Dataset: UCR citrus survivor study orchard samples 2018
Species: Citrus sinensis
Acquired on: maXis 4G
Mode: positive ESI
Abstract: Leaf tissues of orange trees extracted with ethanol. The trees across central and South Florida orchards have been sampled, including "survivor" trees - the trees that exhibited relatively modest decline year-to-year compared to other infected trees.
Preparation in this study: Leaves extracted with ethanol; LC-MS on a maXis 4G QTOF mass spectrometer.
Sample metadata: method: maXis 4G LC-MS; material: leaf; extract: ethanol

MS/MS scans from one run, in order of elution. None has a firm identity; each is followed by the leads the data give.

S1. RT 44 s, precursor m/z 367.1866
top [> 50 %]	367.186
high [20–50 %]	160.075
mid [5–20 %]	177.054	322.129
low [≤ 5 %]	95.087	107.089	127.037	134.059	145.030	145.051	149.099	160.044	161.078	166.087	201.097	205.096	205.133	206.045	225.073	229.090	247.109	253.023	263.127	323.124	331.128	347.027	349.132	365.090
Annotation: Ion formula probably C18H27N2O6+. Estimated probability 0.58.
Peaks:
  160.075: C10H10NO+
  166.087: C9H12NO2+
  177.054: C10H9O3+
  205.096: C11H13N2O2+
  205.133: C12H17N2O+
  206.045: C10H8NO4+
  263.127: C15H19O4+
  322.129: C16H20NO6+ (loss of C2H7N)
  323.124: C15H19N2O6+ (loss of C3H8)
  367.186: C18H27N2O6+ (precursor)
Structure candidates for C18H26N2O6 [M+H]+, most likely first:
  CN(C)CCc1c[nH]c2ccc(OC3OC(CO)C(O)C(O)C3O)cc12 (0.13)
  something else (0.87)

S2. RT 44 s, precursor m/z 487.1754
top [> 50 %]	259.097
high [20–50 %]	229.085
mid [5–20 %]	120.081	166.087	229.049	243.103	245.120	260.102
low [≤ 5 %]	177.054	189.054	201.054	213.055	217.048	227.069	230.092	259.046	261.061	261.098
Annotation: By mass alone: 166.087 C9H12NO2+, 120.081 C8H10N+.

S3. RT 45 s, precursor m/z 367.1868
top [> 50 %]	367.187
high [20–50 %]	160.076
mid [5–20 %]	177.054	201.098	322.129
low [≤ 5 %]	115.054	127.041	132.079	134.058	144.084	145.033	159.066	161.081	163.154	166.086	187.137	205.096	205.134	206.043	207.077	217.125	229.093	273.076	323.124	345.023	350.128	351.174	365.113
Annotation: Ion C18H27N2O6+, likely [M+H]+ of C18H26N2O6; structure open. This scan alone may not settle the call. Estimated probability 0.74.
Peaks:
  115.054: C9H7+
  159.066: C7H11O4+
  160.076: C10H10NO+
  166.086: C9H12NO2+
  177.054: C10H9O3+
  205.096: C11H13N2O2+
  322.129: C16H20NO6+ (loss of C2H7N)
  323.124: C15H19N2O6+ (loss of C3H8)
  367.187: C18H27N2O6+ (precursor)
Structure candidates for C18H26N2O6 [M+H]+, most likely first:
  CN(C)CCc1c[nH]c2ccc(OC3OC(CO)C(O)C(O)C3O)cc12 (0.14)
  COc1ccc2c(c1)c(CN(C)C)cn2C1OC(CO)C(O)C(O)C1O (in silico) (0.03)
  CN(C)CCc1c[nH]c2cccc(OC3(CO)OC(CO)C(O)C3O)c12 (0.03)
  something else (0.80)

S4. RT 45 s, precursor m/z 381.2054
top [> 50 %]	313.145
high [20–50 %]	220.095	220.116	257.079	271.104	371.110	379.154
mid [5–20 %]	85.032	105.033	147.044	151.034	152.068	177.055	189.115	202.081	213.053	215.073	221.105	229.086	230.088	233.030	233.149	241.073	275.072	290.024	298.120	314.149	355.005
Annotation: Ion formula probably C24H29O4+. This scan alone may not settle the call.

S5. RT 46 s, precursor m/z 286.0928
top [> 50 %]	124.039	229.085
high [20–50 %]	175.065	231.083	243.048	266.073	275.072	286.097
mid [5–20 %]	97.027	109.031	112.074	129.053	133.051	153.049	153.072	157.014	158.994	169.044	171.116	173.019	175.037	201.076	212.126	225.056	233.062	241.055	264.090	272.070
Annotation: Ion formula probably C12H16NO7+. This scan alone may not settle the call. Much of the strong signal is not assigned to this ion.

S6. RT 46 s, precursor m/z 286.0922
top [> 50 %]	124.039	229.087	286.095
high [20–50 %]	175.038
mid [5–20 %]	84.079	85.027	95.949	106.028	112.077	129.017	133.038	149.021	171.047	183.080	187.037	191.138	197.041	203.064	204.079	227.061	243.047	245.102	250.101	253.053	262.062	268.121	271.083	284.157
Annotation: Neutral losses: C6H10O5 to 124.039, C6H12O6 to 106.028. By mass alone: 124.039 C6H6NO2+.

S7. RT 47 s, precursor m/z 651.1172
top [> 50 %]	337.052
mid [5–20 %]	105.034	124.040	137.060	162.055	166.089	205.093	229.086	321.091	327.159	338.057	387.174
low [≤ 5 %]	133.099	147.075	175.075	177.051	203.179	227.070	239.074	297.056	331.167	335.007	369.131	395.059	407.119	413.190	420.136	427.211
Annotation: Ion formula probably C26H28NaO18+. Estimated probability 0.84.
Peaks:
  105.034: C7H5O+
  137.060: C8H9O2+
  175.075: C11H11O2+
  177.051: C8H10NaO3+
  203.179: C15H23+
  229.086: C14H13O3+
  321.091: C23H13O2+
  327.159: C20H23O4+
  337.052: C13H14NaO9+
  369.131: C19H22NaO6+
  407.119: C16H23O12+

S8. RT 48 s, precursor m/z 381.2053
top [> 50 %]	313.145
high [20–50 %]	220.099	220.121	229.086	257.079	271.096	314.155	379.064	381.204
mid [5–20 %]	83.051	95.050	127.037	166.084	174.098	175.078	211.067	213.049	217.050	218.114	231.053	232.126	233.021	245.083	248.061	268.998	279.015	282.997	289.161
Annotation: Ion formula probably C24H29O4+. This scan alone may not settle the call.
